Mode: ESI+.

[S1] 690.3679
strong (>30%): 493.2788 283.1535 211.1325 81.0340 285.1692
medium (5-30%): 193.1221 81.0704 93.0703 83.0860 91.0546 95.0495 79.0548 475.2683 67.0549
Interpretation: Tentatively the lipid MGDG 24:5;O4 (C33H52O14, [M+NH4]+). CE 27.5.
Peak assignments: 67.0549 C5H7+; 79.0548 C6H7+; 81.0340 C5H5O+; 81.0704 C6H9+; 83.0860 C6H11+; 91.0546 C7H7+; 93.0703 C7H9+; 95.0495 C6H7O+; 193.1221 C12H17O2+; 211.1325 C12H19O3+; 283.1535 C15H23O5+; 285.1692 C15H25O5+; 493.2788 C27H41O8+ (C6H15NO6 lost)

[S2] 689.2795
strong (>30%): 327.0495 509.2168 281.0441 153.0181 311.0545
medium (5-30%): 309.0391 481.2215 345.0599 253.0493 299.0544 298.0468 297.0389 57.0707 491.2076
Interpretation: Ion C35H45O14+, likely [M+H]+ of C35H44O14; structure open. CE 27.5.
Peak assignments: 57.0707 C4H9+; 153.0181 C7H5O4+; 253.0493 C15H9O4+; 281.0441 C16H9O5+; 297.0389 C16H9O6+; 299.0544 C16H11O6+; 309.0391 C17H9O6+; 311.0545 C17H11O6+; 327.0495 C17H11O7+; 345.0599 C17H13O8+; 481.2215 C28H33O7+; 491.2076 C29H31O7+ (C6H14O7 lost); 509.2168 C29H33O8+ (C6H12O6 lost)

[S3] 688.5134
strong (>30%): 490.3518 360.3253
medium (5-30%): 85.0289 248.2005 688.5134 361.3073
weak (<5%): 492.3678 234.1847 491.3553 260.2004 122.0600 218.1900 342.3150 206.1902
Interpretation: Candidate ion formulas, none certain: C41H70NO7+, score 0.82. If right, neutral C41H69NO7, [M+H]+. If C41H70NO7+: main product ions: 492.3678 C29H50NO5+, 490.3518 C29H48NO5+, 360.3253 C24H42NO+, 248.2005 C16H26NO+, 234.1847 C15H24NO+, 85.0289 C4H5O2+. CE 27.5.

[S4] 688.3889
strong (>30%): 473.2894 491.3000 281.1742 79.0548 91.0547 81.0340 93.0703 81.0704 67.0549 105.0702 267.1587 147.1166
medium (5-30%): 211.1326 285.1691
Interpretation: Ion C34H58NO13+, likely [M+NH4]+ of C34H54O13; structure open. CE 27.5.
Peak assignments: 67.0549 C5H7+; 79.0548 C6H7+; 81.0340 C5H5O+; 81.0704 C6H9+; 91.0547 C7H7+; 93.0703 C7H9+; 105.0702 C8H9+; 147.1166 C11H15+; 211.1326 C12H19O3+; 267.1587 C15H23O4+; 281.1742 C16H25O4+; 285.1691 C15H25O5+; 491.3000 C28H43O7+ (C6H15NO6 lost)

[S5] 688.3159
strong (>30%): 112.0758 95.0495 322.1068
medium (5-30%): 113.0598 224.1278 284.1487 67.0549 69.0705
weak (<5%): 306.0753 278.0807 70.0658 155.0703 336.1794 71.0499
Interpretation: Candidate ion formulas, none certain: C32H50NO15+, score 0.80. If C32H50NO15+: fragment formulas: 322.1068 C19H16NO4+, 306.0753 C18H12NO4+, 284.1487 C14H22NO5+, 224.1278 C12H18NO3+, 113.0598 C6H9O2+, 95.0495 C6H7O+, 69.0705 C5H9+, 67.0549 C5H7+. CE 27.5.

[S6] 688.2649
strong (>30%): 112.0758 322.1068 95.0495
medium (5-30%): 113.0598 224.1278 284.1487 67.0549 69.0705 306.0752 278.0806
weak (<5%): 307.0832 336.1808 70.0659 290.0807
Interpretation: Low-mass fragments fit 113.0598 C6H9O2+, 112.0758 C6H10NO+, 95.0495 C6H7O+, 69.0705 C5H9+, 67.0549 C5H7+. CE 27.5.

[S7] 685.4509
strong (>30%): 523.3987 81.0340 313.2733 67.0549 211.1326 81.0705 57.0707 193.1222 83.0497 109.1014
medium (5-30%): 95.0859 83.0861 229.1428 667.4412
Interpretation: Tentative composition C37H65O11+. CE 27.5.
Peak assignments: 57.0707 C4H9+; 67.0549 C5H7+; 81.0340 C5H5O+; 81.0705 C6H9+; 83.0497 C5H7O+; 83.0861 C6H11+; 95.0859 C7H11+; 109.1014 C8H13+; 193.1222 C12H17O2+; 211.1326 C12H19O3+; 229.1428 C12H21O4+; 313.2733 C19H37O3+; 523.3987 C31H55O6+ (C6H10O5 lost); 667.4412 C37H63O10+ (H2O lost)

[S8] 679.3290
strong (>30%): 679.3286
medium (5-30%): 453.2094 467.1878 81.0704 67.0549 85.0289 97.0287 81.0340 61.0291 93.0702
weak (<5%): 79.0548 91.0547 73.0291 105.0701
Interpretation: Low-mass fragments fit 105.0701 C8H9+, 97.0287 C5H5O2+, 93.0702 C7H9+, 91.0547 C7H7+, 85.0289 C4H5O2+, 81.0704 C6H9+, 81.0340 C5H5O+, 79.0548 C6H7+, 73.0291 C3H5O2+, 67.0549 C5H7+. Possible markers: 91.0547 (benzyl or tropylium). Candidate ion formulas, none certain: C33H52NaO13+, score 0.22. CE 27.5.

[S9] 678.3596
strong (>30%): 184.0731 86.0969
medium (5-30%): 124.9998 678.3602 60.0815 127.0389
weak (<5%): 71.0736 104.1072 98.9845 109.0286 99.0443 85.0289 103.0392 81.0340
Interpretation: Tentative composition C32H57NO12P+. CE 27.5.
Peak assignments: 60.0815 C3H10N+; 86.0969 C5H12N+; 124.9998 C2H6O4P+; 127.0389 C6H7O3+; 184.0731 C5H15NO4P+; 678.3602 C32H57NO12P+ precursor

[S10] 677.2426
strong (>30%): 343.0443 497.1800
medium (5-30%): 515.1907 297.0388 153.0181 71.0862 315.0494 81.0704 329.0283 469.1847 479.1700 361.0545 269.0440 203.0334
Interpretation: Ion C33H41O15+, likely [M+H]+ of C33H40O15; structure open. CE 27.5.
Peak assignments: 71.0862 C5H11+; 81.0704 C6H9+; 153.0181 C7H5O4+; 203.0334 C11H7O4+; 269.0440 C15H9O5+; 297.0388 C16H9O6+; 315.0494 C16H11O7+; 329.0283 C16H9O8+; 343.0443 C17H11O8+; 361.0545 C17H13O9+; 469.1847 C26H29O8+; 479.1700 C27H27O8+ (C6H14O7 lost); 497.1800 C27H29O9+ (C6H12O6 lost); 515.1907 C27H31O10+ (C6H10O5 lost)

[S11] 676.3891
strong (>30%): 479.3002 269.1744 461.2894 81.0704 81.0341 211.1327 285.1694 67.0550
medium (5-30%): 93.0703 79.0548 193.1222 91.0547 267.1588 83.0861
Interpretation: Ion C33H58NO13+, likely [M+NH4]+ of C33H54O13; structure open. CE 27.5.
Peak assignments: 67.0550 C5H7+; 79.0548 C6H7+; 81.0341 C5H5O+; 81.0704 C6H9+; 83.0861 C6H11+; 91.0547 C7H7+; 93.0703 C7H9+; 193.1222 C12H17O2+; 211.1327 C12H19O3+; 267.1588 C15H23O4+; 269.1744 C15H25O4+; 285.1694 C15H25O5+; 479.3002 C27H43O7+ (C6H15NO6 lost)

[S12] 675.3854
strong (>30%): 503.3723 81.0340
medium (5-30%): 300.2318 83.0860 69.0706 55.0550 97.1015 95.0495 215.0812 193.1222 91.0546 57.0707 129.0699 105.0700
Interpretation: Tentative composition C34H60O11P+. CE 27.5.
Peak assignments: 55.0550 C4H7+; 57.0707 C4H9+; 69.0706 C5H9+; 81.0340 C5H5O+; 83.0860 C6H11+; 91.0546 C7H7+; 95.0495 C6H7O+; 97.1015 C7H13+; 105.0700 C8H9+; 129.0699 C10H9+; 193.1222 C12H17O2+; 503.3723 C31H51O5+ (C3H9O6P lost)

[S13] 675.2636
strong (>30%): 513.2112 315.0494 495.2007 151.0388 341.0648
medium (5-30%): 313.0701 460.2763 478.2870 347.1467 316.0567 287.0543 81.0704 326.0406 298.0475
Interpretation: Ion C34H43O14+, likely [M+H]+ of C34H42O14; structure open. CE 27.5.
Peak assignments: 81.0704 C6H9+; 151.0388 C8H7O3+; 287.0543 C15H11O6+; 298.0475 C16H10O6+•; 313.0701 C17H13O6+; 315.0494 C16H11O7+; 341.0648 C18H13O7+; 495.2007 C28H31O8+ (C6H12O6 lost); 513.2112 C28H33O9+ (C6H10O5 lost)

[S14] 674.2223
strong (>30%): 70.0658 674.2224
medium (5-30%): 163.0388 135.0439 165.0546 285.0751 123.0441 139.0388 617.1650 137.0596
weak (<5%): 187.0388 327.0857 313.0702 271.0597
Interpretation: Candidate ion formulas, none certain: C36H36NO12+, score 0.53. If C36H36NO12+: main product ions: 617.1650 C33H29O12+, 285.0751 C16H13O5+, 187.0388 C11H7O3+, 165.0546 C9H9O3+, 163.0388 C9H7O3+, 139.0388 C7H7O3+, 137.0596 C8H9O2+, 135.0439 C8H7O2+, 123.0441 C7H7O2+, 70.0658 C4H8N+. CE 27.5.

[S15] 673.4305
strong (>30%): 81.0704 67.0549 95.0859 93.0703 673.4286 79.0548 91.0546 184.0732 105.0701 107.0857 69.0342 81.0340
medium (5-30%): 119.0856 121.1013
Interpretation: Low-mass fragments fit 121.1013 C9H13+, 119.0856 C9H11+, 107.0857 C8H11+, 105.0701 C8H9+, 95.0859 C7H11+, 93.0703 C7H9+, 91.0546 C7H7+, 81.0704 C6H9+, 81.0340 C5H5O+, 79.0548 C6H7+, 69.0342 C4H5O+, 67.0549 C5H7+. Possible markers: 91.0546 (benzyl or tropylium). CE 27.5.

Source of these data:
Organism listed for the study: Houttuynia cordata
Instrument: Q Exactive
Dataset: Reference metabolome of Houttuynia cordata, several tissues, redundant spectra removed
